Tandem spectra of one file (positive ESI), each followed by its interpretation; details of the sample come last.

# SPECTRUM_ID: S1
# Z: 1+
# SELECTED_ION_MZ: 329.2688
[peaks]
(311.164 100)  (268.264 96)
(215.107 83)  (81.070 80)(C6H9+)
(95.086 67)(C7H11+)  (109.101 64)(C8H13+)
(121.101 63)(C9H13+)  (147.044 61)
(107.086 59)(C8H11+)  (93.070 57)(C7H9+)
(149.060 53)  (105.070 52)(C8H9+)
(79.054 47)(C6H7+)  (131.085 46)(C10H11+)
(91.054 45)(C7H7+)  (87.044 44)(C4H7O2+)
(159.081 43)  (109.065 43)(C7H9O+)
(135.117 43)(C10H15+)  (83.086 40)(C6H11+)
(119.086 40)(C9H11+)  (283.169 39)
Interpretation: Ion C19H37O4+, likely [M+H]+ of C19H36O4; structure open. Estimated probability 0.72. RT 10.0 min.

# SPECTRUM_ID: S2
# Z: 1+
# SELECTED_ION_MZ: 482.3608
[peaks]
(104.107 100)(C5H14NO+)  (482.361 21)(precursor)
(184.074 12)(C5H15NO4P+)  (86.097 9)(C5H12N+)
(125.000 5)(C2H6O4P+)
Interpretation: Probably LPC O-16:0, C24H52NO6P, as [M+H]+. Estimated probability 0.84. RT 10.2 min.

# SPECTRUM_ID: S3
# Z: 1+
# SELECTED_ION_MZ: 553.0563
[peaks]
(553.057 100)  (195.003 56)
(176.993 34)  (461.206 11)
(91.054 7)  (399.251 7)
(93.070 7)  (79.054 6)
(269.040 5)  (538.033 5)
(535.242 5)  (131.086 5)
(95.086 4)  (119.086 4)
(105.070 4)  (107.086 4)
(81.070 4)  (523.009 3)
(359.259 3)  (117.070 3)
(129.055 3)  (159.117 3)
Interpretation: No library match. Tentative formulas, best first: C17H23NaO17P+ (score 0.10, explains 81%). Fragments with one fitting formula: 131.086 C10H11+, 119.086 C9H11+, 117.070 C9H9+, 107.086 C8H11+, 105.070 C8H9+, 95.086 C7H11+, 93.070 C7H9+, 91.054 C7H7+, 81.070 C6H9+, 79.054 C6H7+. RT 10.3 min.

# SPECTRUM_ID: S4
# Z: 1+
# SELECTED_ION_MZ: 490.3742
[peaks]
(490.374 100)(precursor)  (104.107 97)(C5H14NO+)
(132.102 19)(C6H14NO2+)  (86.097 3)
Interpretation: [M+H]+ of C26H51NO7; probably LDGCC 16:0, CCCCCCCCCCCCCCCC(=O)OCC(O)COC(OCC[N+](C)(C)C)C(=O)[O-] or a near isomer. Estimated probability 0.84. RT 10.0 min.
Structure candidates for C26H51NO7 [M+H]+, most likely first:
- LDGCC 16:0, CCCCCCCCCCCCCCCC(=O)OCC(O)COC(OCC[N+](C)(C)C)C(=O)[O-], p=84%
- none of these, p=16%

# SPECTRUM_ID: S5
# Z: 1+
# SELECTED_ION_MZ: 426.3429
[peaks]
(89.060 100)(C4H9O2+)  (307.264 88)(C20H35O2+)
(187.112 77)(C13H15O+)  (133.086 54)(C6H13O3+)
(81.070 46)(C6H9+)  (95.086 46)(C7H11+)
(385.179 38)  (93.070 32)(C7H9+)
(133.101 28)(C10H13+)  (109.101 26)(C8H13+)
(121.101 25)(C9H13+)  (119.086 24)(C9H11+)
(408.263 24)  (91.054 23)(C7H7+)
(245.154 23)  (79.055 21)(C6H7+)
(161.096 20)(C11H13O+)  (409.317 20)(C21H45O7+)
(107.086 20)(C8H11+)  (159.117 19)(C12H15+)
(105.070 19)(C8H9+)  (99.044 17)(C5H7O2+)
Interpretation: [M+NH4]+ of C21H44O7; best candidate, uncertain: CCCCCCCCCOCCOCCOCCOCCOCCOCCO. A better scan would help confirm this. Estimated probability 0.56. RT 9.9 min.
Structure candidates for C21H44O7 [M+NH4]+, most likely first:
- CCCCCCCCCOCCOCCOCCOCCOCCOCCO, p=56%
- none of these, p=44%

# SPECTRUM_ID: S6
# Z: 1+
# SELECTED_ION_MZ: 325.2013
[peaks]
(237.112 100)(C13H17O4+)  (209.117 97)(C12H17O3+)
(269.139 23)(C14H21O5+)  (293.176 9)(C17H25O4+)
(153.055 8)(C8H9O3+)  (325.202 5)(precursor)
(181.050 5)(C9H9O4+)  (191.107 5)(C12H15O2+)
(111.044 5)(C6H7O2+)  (251.127 3)
(115.039 2)  (219.102 2)
(181.122 2)
Interpretation: Ion C18H29O5+, likely [M+H]+ of C18H28O5; structure open. Estimated probability 0.84. RT 10.0 min.

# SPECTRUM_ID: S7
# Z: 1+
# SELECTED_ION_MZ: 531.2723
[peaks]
(98.984 100)(H4O4P+)  (155.011 84)(C3H8O5P+)
(359.259 74)(C23H35O3+)  (131.086 60)(C10H11+)
(91.054 56)(C7H7+)  (93.070 54)(C7H9+)
(81.070 45)(C6H9+)  (119.086 45)(C9H11+)
(79.055 44)(C6H7+)  (145.101 40)(C11H13+)
(105.070 39)(C8H9+)  (95.086 38)(C7H11+)
(267.211 38)(C20H27+)  (117.070 36)(C9H9+)
(159.117 35)(C12H15+)  (133.101 32)(C10H13+)
(201.164 32)(C15H21+)  (173.021 32)(C3H10O6P+)
(285.222 29)(C20H29O+)  (107.086 28)(C8H11+)
(121.101 27)(C9H13+)  (173.133 25)(C13H17+)
Interpretation: A weak lead: LPG 20:5, C26H43O9P, [M+H]+. Estimated probability 0.59. RT 10.3 min.

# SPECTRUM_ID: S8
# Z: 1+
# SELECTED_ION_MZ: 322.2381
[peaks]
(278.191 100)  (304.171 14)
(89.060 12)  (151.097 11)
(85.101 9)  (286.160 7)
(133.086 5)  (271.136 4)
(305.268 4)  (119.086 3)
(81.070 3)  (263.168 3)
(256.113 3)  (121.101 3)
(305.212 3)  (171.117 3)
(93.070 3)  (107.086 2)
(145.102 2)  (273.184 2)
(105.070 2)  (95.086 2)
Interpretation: Ion C19H32NO3+, likely [M+NH4]+ of C19H28O3; structure open. Much of the strong signal is not assigned to this ion. RT 10.3 min.

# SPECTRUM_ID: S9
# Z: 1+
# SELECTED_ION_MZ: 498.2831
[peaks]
(309.243 100)(C19H33O3+)  (95.086 15)(C7H11+)
(81.070 12)(C6H9+)  (313.274 10)(C19H37O3+)
(109.101 8)(C8H13+)  (111.044 7)(C6H7O2+)
(88.040 5)  (155.011 5)(C3H8O5P+)
(83.086 4)(C6H11+)  (247.133 4)(C15H19O3+)
(123.117 4)  (445.236 3)
(131.086 3)  (97.101 3)
(133.101 3)  (93.070 3)
(119.085 3)  (129.055 3)
(219.138 2)  (98.984 2)
(121.102 2)
Interpretation: Ion C22H45NO9P+, likely [M+NH4]+ of C22H41O9P; structure open. Estimated probability 0.94. RT 10.3 min.

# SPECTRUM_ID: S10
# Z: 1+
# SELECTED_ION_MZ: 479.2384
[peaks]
(479.239 100)(precursor)  (195.003 83)(C3H9NaO6P+)
(285.243 65)(C17H33O3+)  (176.993 44)(C3H7NaO5P+)
(387.191 18)(C17H33NaO6P+)  (461.228 10)(C20H39NaO8P+)
(95.086 9)(C7H11+)  (269.040 6)(C6H15NaO8P+)
(109.101 6)(C8H13+)  (325.235 5)(C17H34NaO4+)
(81.070 4)(C6H9+)  (405.202 3)
(85.101 3)  (93.070 2)
(97.101 2)  (115.037 2)
(149.097 2)  (123.117 2)
(105.070 2)  (107.086 2)
(145.101 2)  (147.080 2)
Interpretation: Probably LPG 14:0, C20H41O9P, as [M+Na]+. Estimated probability 0.89. RT 10.2 min.

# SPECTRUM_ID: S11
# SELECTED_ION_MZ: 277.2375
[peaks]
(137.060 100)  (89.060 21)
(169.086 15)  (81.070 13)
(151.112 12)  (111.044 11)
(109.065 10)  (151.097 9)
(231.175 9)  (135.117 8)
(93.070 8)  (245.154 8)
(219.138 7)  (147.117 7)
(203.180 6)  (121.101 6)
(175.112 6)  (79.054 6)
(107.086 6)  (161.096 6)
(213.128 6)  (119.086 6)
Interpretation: Ion C15H33O4+, likely [M+H]+ of C15H32O4; structure open. RT 9.9 min.

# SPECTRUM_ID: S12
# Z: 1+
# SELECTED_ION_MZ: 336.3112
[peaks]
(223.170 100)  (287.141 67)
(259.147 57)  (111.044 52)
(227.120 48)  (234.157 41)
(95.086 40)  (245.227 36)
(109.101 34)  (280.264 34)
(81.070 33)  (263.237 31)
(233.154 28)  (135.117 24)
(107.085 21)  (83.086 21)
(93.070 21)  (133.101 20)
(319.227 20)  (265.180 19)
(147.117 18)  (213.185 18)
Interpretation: Tentative composition C18H42NO4+. A better scan would help confirm this. Much of the strong signal is not assigned to this ion. RT 10.3 min.

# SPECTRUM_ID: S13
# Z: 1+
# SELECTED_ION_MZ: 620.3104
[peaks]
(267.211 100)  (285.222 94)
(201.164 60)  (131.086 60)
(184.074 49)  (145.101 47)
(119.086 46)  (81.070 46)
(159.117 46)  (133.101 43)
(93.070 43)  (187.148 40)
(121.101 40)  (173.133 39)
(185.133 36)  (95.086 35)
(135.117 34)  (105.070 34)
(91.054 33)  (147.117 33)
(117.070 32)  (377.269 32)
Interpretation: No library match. No formula scored well. Fragments with one fitting formula: 173.133 C13H17+, 159.117 C12H15+, 147.117 C11H15+, 145.101 C11H13+, 135.117 C10H15+, 133.101 C10H13+, 131.086 C10H11+, 121.101 C9H13+, 119.086 C9H11+, 117.070 C9H9+, 105.070 C8H9+, 95.086 C7H11+, 93.070 C7H9+, 91.054 C7H7+, 81.070 C6H9+. Possible markers: 91.054 (benzyl or tropylium). RT 10.2 min.

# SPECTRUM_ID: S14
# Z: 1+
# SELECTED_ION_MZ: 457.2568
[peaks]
(285.243 100)(C17H33O3+)  (155.010 11)(C3H8O5P+)
(95.086 10)(C7H11+)  (81.070 7)(C6H9+)
(109.101 7)(C8H13+)  (421.236 6)(C20H38O7P+)
(98.984 4)(H4O4P+)  (93.070 4)(C7H9+)
(85.101 4)(C6H13+)  (107.086 4)
(123.117 3)  (389.207 3)
(149.097 3)  (97.102 3)
(121.101 3)  (211.206 3)
(105.070 3)  (109.065 3)
(119.086 3)  (161.097 3)
(79.055 2)  (83.086 2)
Interpretation: Probably LPG 14:0, C20H41O9P, as [M+H]+. Estimated probability 0.86. RT 10.3 min.

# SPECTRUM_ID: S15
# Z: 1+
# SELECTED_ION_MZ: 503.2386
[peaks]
(195.003 100)(C3H9NaO6P+)  (309.243 18)(C19H33O3+)
(351.158 15)  (503.235 11)(precursor)
(81.070 9)(C6H9+)  (133.101 8)(C10H13+)
(95.086 7)(C7H11+)  (176.993 6)(C3H7NaO5P+)
(387.134 6)  (301.141 5)(C11H26O7P+)
(109.101 5)(C8H13+)  (105.070 4)(C8H9+)
(91.054 4)  (107.086 4)
(121.101 4)  (119.086 4)
(93.070 4)  (134.105 3)
(79.055 3)  (286.246 3)
(131.086 3)  (123.117 3)
Interpretation: Probably LPG 16:2, C22H41O9P, as [M+Na]+. Estimated probability 0.87. RT 10.3 min.

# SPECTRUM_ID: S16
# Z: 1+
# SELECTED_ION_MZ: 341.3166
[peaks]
(279.232 100)  (296.259 96)(C18H34NO2+)
(296.295 53)(C19H38NO+)  (81.070 52)(C6H9+)
(95.086 47)(C7H11+)  (109.101 45)(C8H13+)
(127.112 36)(C8H15O+)  (133.101 31)(C10H13+)
(135.117 31)(C10H15+)  (107.086 30)(C8H11+)
(121.101 28)(C9H13+)  (105.070 27)(C8H9+)
(119.086 25)(C9H11+)  (93.070 24)(C7H9+)
(261.222 21)  (79.055 20)(C6H7+)
(213.144 20)  (145.101 18)(C11H13+)
(135.081 18)(C9H11O+)  (91.054 18)(C7H7+)
(323.201 17)  (123.117 17)(C9H15+)
Interpretation: Tentative composition C20H41N2O2+. The call may need more than this one scan. Estimated probability 0.56. RT 10.2 min.

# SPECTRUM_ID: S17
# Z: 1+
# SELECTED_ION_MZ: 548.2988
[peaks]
(359.259 100)(C23H35O3+)  (91.054 28)(C7H7+)
(93.070 26)(C7H9+)  (79.055 23)(C6H7+)
(131.086 23)(C10H11+)  (81.070 22)(C6H9+)
(119.086 20)(C9H11+)  (95.086 19)(C7H11+)
(105.070 17)(C8H9+)  (117.070 17)(C9H9+)
(129.055 15)(C6H9O3+)  (107.086 15)(C8H11+)
(145.101 14)(C11H13+)  (133.101 13)(C10H13+)
(121.101 12)(C9H13+)  (159.117 11)(C12H15+)
(201.164 11)(C15H21+)  (98.984 8)(H4O4P+)
(267.211 8)(C20H27+)  (147.117 8)(C11H15+)
(173.133 8)(C13H17+)  (109.101 7)(C8H13+)
Interpretation: A weak lead: LPG 20:5, C26H43O9P, [M+NH4]+. Estimated probability 0.57. RT 10.2 min.

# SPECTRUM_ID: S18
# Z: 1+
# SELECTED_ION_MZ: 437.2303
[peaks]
(283.227 100)(C17H31O3+)  (155.011 54)(C3H8O5P+)
(419.221 24)  (81.070 23)(C6H9+)
(93.070 22)(C7H9+)  (95.086 22)(C7H11+)
(83.086 21)(C6H11+)  (98.984 19)(H4O4P+)
(107.086 18)(C8H11+)  (121.101 17)(C9H13+)
(97.101 17)(C7H13+)  (109.101 17)(C8H13+)
(437.231 15)(precursor)  (109.065 14)(C7H9O+)
(147.081 14)(C10H11O+)  (173.096 13)(C12H13O+)
(157.101 13)(C12H13+)  (105.070 13)(C8H9+)
(133.101 13)(C10H13+)  (79.055 12)(C6H7+)
(91.054 12)(C7H7+)  (131.085 12)(C10H11+)
Interpretation: A weak lead: LPG 14:1, C20H39O9P, [M+H-H2O]+. Another ion of the same compound would help confirm this. Estimated probability 0.51. RT 10.0 min.

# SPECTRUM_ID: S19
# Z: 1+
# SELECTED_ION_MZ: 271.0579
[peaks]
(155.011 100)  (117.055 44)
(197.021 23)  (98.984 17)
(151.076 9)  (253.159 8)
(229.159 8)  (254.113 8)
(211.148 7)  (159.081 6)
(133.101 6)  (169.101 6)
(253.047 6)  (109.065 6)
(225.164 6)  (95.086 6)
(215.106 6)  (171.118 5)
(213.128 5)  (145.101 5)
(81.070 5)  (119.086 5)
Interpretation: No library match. Tentative formulas, best first: C8H16O8P+ (score 0.86, explains 50%); C13H12NaO5+ (score 0.12, explains 58%). If right, neutral C8H15O8P, [M+H]+. Under C8H16O8P+: main product ions: 253.047 C8H14O7P+, 197.021 C5H10O6P+, 155.011 C3H8O5P+, 117.055 C5H9O3+, 109.065 C7H9O+, 98.984 H4O4P+, 95.086 C7H11+, 81.070 C6H9+. RT 10.1 min.

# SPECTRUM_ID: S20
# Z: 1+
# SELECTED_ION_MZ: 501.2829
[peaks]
(117.055 100)(C5H9O3+)  (329.269 22)(C19H37O4+)
(155.010 13)(C3H8O5P+)  (98.984 8)(H4O4P+)
(253.047 7)(C8H14O7P+)  (311.258 6)(C19H35O3+)
(173.021 5)(C3H10O6P+)  (197.021 4)(C5H10O6P+)
(247.058 2)
Interpretation: A weak lead: LPG 16:0;O, C22H45O10P, [M+H]+. Estimated probability 0.63. RT 10.1 min.

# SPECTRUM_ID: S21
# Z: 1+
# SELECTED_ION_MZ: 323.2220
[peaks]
(291.196 100)(C18H27O3+)  (149.096 32)(C10H13O+)
(189.091 13)  (121.101 12)(C9H13+)
(163.112 11)(C11H15O+)  (181.122 10)(C11H17O2+)
(109.101 10)(C8H13+)  (137.096 10)(C9H13O+)
(323.222 9)(precursor)  (93.070 8)(C7H9+)
(173.117 7)(C9H17O3+)  (153.128 6)(C10H17O+)
(165.091 6)(C10H13O2+)  (95.086 6)(C7H11+)
(155.107 6)(C9H15O2+)  (119.086 6)(C9H11+)
(107.086 6)(C8H11+)  (151.112 4)
(109.065 4)  (273.185 3)
(91.054 3)  (133.101 3)
Interpretation: A weak lead: FA 18:4;O2 methyl ester, C19H30O4, [M+H]+. Estimated probability 0.55. RT 10.1 min.

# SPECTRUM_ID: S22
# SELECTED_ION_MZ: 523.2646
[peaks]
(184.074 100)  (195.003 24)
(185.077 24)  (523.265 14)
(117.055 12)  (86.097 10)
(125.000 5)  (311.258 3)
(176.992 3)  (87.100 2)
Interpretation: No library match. No formula scored well. Fragments with one fitting formula: 117.055 C5H9O3+, 86.097 C5H12N+. RT 10.1 min.

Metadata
Source given for the study: Ocean Environmental Samples
Instrument: Q Exactive
Run details: method: Q Exactive
Dataset: 220420 EcoHABMBARI0421 EnvMetabOrbi
